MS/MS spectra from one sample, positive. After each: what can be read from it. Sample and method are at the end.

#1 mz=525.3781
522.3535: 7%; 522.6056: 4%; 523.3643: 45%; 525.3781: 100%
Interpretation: Composition C28H54NaO7+; not identified further. A better scan would help confirm this. RT = 515 s

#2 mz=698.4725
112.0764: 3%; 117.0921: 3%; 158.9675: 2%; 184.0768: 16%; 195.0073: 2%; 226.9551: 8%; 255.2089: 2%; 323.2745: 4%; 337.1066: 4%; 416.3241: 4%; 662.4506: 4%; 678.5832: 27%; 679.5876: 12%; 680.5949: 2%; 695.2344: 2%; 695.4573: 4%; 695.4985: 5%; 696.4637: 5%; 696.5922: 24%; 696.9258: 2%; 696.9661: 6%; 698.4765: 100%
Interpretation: Ion formula probably C38H69NO8P+. A better scan would help confirm this. RT = 549 s

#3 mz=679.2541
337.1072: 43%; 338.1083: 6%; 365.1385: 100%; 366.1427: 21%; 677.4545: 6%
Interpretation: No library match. Tentative formulas, best first: C40H39O10+, score 0.39. RT = 551 s

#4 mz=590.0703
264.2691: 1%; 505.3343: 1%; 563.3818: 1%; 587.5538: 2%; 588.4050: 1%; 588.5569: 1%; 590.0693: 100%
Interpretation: Likely inorganic or metal-containing ion. (p = 0.80). RT = 613 s

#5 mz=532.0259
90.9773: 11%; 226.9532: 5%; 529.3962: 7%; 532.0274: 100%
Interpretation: Likely inorganic or metal-containing ion. A better scan would help confirm this. (p = 0.75). RT = 574 s

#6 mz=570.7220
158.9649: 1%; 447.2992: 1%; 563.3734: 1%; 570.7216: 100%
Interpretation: Likely inorganic or metal-containing ion. A better scan would help confirm this. (p = 0.73). RT = 604 s

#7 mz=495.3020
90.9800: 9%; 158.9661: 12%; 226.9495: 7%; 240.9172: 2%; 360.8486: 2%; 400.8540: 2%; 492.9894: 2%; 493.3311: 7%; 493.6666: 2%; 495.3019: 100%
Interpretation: Composition C29H45NaO3P+; not identified further. Another ion of the same compound would help confirm this. RT = 557 s

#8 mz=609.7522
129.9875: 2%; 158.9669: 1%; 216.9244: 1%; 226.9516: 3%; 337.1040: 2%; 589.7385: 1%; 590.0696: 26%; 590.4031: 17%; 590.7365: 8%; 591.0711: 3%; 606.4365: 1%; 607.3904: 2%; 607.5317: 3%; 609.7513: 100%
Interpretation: Likely inorganic or metal-containing ion. A better scan would help confirm this. (p = 0.73). RT = 621 s

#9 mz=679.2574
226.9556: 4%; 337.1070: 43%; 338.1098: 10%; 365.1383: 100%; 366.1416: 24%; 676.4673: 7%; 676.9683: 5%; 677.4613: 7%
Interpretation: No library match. Tentative formulas, best first: C31H44NaO15+, score 0.20. RT = 597 s

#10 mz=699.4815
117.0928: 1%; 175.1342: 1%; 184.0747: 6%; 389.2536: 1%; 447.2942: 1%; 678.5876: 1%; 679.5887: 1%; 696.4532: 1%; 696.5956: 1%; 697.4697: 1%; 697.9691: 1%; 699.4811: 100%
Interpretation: Tentatively the lipid PC 30:4 (C38H68NO8P, [M+H]+). What was isolated is the M+1 isotope of that ion. (p = 0.52). RT = 539 s

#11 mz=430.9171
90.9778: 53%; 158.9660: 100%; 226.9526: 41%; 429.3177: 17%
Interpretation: Likely salt cluster ion: C6H6O12Na7+. (p = 0.84). RT = 619 s

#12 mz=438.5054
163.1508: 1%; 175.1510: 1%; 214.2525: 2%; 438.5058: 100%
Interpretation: Ion formula probably C30H64N+. RT = 546 s

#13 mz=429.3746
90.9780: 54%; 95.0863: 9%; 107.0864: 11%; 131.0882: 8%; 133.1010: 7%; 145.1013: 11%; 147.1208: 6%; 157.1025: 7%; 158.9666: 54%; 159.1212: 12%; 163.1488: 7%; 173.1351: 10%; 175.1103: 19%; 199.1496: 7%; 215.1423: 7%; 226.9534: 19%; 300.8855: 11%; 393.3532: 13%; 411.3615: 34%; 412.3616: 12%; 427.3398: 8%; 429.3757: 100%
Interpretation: C29H49O2+; most likely C29H48O2 as [M+H]+. No structure assigned. RT = 565 s

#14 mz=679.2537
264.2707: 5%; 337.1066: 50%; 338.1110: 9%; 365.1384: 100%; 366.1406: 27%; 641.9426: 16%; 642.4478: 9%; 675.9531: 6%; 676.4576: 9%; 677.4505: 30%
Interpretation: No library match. Tentative formulas, best first: C40H39O10+, score 0.18. RT = 517 s

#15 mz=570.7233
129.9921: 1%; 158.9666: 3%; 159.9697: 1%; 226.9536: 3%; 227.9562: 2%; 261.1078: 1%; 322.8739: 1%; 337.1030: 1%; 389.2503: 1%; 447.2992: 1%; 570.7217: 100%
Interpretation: Likely inorganic or metal-containing ion. (p = 0.80). RT = 598 s

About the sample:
Organism: Homo sapiens
Mass spectrometer: impact
Sample metadata: clinical group: healthy; method: C18 reverse phase, positive ESI, Bruker Maxis Impact; material: feces; extract: methanol-water (1:1)
Dataset: SEED Grants - - Fecal
Accession: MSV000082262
